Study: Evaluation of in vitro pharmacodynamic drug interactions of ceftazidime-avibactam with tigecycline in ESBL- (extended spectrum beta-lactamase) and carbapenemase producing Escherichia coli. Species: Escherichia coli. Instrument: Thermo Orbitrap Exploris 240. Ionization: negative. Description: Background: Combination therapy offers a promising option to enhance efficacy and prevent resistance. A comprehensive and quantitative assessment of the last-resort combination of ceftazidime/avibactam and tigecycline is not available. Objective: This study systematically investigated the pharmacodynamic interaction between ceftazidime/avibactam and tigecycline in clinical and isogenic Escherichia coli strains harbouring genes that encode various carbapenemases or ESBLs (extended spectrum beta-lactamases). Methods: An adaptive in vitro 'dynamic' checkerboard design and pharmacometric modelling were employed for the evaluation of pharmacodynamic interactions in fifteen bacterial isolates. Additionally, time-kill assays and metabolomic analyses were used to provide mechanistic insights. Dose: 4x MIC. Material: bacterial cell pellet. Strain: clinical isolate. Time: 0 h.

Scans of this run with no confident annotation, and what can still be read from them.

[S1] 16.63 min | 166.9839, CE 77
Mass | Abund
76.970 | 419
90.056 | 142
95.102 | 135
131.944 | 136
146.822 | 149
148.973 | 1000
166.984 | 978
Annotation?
Likely inorganic or metal-containing ion.

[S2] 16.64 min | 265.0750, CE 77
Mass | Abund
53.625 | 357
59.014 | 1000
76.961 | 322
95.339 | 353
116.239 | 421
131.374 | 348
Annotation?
Ion formula C10H17O6S-; adduct and structure open. This scan alone may not settle the call. Much of the strong signal is not assigned to this ion.

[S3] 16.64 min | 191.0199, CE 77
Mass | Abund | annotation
85.030 | 400 | C4H5O2-
87.009 | 864 | C3H3O3-
111.009 | 1000 | C5H3O3- (loss of CH4O4)
115.973 | 173 | 
153.981 | 189 | 
Which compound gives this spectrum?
[M-H]- of C6H8O7; probably Citric acid, O=C(O)CC(O)(CC(=O)O)C(=O)O or a near isomer.
Possible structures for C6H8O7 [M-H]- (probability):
  Citric acid, O=C(O)CC(O)(CC(=O)O)C(=O)O 0.48
  2-(dioxiran-3-ylmethyl)-2-hydroxybutanedioic acid, O=C(O)CC(O)(CC1OO1)C(=O)O 0.09
  none of these 0.43

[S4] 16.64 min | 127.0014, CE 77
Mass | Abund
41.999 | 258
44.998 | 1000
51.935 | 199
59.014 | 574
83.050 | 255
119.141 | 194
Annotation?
Probably not a sample metabolite as such: salt cluster ion, C3H4O4Na-.

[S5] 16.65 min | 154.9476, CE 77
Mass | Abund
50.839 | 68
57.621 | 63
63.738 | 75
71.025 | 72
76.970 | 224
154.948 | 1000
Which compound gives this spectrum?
Ion formula probably C2H3O4S2-. This scan alone may not settle the call. The spectrum may be mixed.

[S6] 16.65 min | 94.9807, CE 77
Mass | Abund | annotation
72.082 | 55 | 
76.970 | 1000 | CHO2S- (loss of H2O)
80.928 | 72 | 
89.955 | 59 | 
94.981 | 382 | CH3O3S- (precursor)
What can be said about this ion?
Likely formula CH4O3S ([M-H]-, ion CH3O3S-). This scan alone may not settle the call.
Possible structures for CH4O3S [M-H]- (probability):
  Methanesulfonic acid, CS(=O)(=O)O 0.29
  C=S(=O)(O)O 0.05
  hydroxymethanesulfinic acid, O=S(O)CO 0.03
  none of these 0.63

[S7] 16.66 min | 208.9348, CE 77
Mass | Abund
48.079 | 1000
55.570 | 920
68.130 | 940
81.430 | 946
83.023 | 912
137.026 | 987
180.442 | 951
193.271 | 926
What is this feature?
Ion formula probably C5H3Cl2N2OS-. This scan alone may not settle the call. Much of the strong signal is not assigned to this ion.

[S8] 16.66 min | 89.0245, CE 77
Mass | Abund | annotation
41.003 | 80 | C2HO- (loss of CH4O2)
43.019 | 402 | C2H3O- (loss of CH2O2)
83.696 | 55 | 
89.025 | 1000 | C3H5O3- (precursor)
Identity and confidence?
Ion formula C3H5O3-; adduct and structure open.

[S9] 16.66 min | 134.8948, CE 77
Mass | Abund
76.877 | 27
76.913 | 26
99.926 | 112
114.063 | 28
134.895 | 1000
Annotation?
Likely inorganic or metal-containing ion. This scan alone may not settle the call.

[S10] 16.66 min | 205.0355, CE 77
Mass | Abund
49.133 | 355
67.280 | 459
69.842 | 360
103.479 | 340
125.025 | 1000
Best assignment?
Ion formula C7H9O7-; adduct and structure open. This scan alone may not settle the call. Much of the strong signal is not assigned to this ion.

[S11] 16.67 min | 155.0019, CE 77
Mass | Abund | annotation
42.455 | 259 | 
76.970 | 1000 | CHO2S- (loss of C2H6O3)
82.322 | 260 | 
Identity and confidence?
Ion formula C3H7O5S-; adduct and structure open. This scan alone may not settle the call.
Possible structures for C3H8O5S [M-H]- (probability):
  methyl 2,2-dihydroxyethanesulfonate, COS(=O)(=O)CC(O)O 0.13
  LLQ, O=S(=O)(O)CC(O)CO 0.03
  none of these 0.84

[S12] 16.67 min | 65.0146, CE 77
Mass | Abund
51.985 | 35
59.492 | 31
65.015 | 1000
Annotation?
Ion formula C3HN2-; adduct and structure open. This scan alone may not settle the call.

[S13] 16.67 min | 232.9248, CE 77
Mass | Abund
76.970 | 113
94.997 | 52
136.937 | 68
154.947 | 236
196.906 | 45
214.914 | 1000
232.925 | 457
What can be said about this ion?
Likely inorganic or metal-containing ion.

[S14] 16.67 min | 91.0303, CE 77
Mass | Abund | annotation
50.004 | 357 | C3N- (loss of C2H3N)
67.060 | 139 | 
91.030 | 1000 | C5H3N2- (precursor)
Annotation?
Ion formula C5H3N2-; adduct and structure open. This scan alone may not settle the call.
Possible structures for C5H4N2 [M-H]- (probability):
  Pyrrole-2-carbonitrile, N#Cc1ccc[nH]1 0.30
  1H-pyrrole-3-carbonitrile, N#Cc1cc[nH]c1 0.05
  none of these 0.65

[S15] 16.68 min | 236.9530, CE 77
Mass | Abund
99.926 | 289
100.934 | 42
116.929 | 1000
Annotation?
Likely inorganic or metal-containing ion. This scan alone may not settle the call.
